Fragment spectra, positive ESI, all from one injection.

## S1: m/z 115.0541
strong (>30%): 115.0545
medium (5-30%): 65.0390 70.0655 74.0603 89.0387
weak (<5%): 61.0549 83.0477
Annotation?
No confident match or formula. Elutes at 6.6 min. Energy setting: 53.

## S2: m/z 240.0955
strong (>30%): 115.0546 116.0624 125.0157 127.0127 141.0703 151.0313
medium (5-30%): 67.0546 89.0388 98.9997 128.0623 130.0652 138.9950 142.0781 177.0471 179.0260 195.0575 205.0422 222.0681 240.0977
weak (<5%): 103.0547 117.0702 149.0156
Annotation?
Likely Ketamine, CNC1(c2ccccc2Cl)CCCCC1=O (C13H16ClNO, [M+H]+). The selected precursor is its M+2 isotope peak. Confidence 0.77. The spectrum may be mixed. Elutes at 7.2 min. Energy setting: 53.

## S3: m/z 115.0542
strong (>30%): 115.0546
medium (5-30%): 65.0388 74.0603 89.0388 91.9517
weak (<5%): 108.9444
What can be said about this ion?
Ion formula C9H7+; adduct and structure open. This scan alone may not settle the call. Confidence 0.97. Elutes at 7.0 min. Energy setting: 53.
Fragment ions: 115.0546 = C9H7+ precursor; 89.0388 = C7H5+ (loss of C2H2); 65.0388 = C5H5+ (loss of C4H2)

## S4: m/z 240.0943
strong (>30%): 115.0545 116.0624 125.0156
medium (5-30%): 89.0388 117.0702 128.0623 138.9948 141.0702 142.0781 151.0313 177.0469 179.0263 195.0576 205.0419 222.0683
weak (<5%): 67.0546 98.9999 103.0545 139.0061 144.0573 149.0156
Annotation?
Unknown. The spectrum may be mixed. Elutes at 6.9 min. Energy setting: 53.

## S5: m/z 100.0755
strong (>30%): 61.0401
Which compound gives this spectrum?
Best ion formula, uncertain: C5H10NO+. Some main peaks are unassigned, so the spectrum may be mixed. Elutes at 6.9 min. Energy setting: 53.

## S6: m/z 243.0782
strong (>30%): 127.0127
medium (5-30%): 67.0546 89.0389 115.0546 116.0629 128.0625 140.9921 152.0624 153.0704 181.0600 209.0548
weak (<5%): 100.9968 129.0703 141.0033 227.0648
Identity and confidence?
No annotation. Elutes at 7.1 min. Energy setting: 53.

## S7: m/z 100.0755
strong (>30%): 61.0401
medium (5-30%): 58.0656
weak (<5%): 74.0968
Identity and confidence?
Best ion formula, uncertain: C5H10NO+. This scan alone may not settle the call. Some main peaks are unassigned, so the spectrum may be mixed. Elutes at 6.5 min. Energy setting: 53.

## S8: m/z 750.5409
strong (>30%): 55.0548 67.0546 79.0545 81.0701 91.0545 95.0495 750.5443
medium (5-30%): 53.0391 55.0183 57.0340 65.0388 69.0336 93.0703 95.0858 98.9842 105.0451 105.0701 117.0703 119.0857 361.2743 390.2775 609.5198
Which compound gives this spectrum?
Tentatively the lipid PE O-38:6 (C43H76NO7P, [M+H]+). Confidence 0.57. Elutes at 6.8 min. Energy setting: 53.
Fragment ions: 750.5443 = C43H77NO7P+ precursor; 390.2775 = C20H41NO4P+; 361.2743 = C23H37O3+; 119.0857 = C9H11+; 117.0703 = C9H9+; 105.0701 = C8H9+; 98.9842 = H4O4P+; 95.0858 = C7H11+; 95.0495 = C6H7O+; 93.0703 = C7H9+; 91.0545 = C7H7+; 81.0701 = C6H9+; 79.0545 = C6H7+; 69.0336 = C4H5O+; 67.0546 = C5H7+; 65.0388 = C5H5+; 57.0340 = C3H5O+; 55.0548 = C4H7+; 55.0183 = C3H3O+; 53.0391 = C4H5+

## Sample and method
Species: Rattus norvegicus
Acquired on: Thermo Q Exactive Orbitrap
Treatment: vehicle (saline)
Health: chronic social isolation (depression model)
Material: serum
Time: 3 weeks treatment
Sample: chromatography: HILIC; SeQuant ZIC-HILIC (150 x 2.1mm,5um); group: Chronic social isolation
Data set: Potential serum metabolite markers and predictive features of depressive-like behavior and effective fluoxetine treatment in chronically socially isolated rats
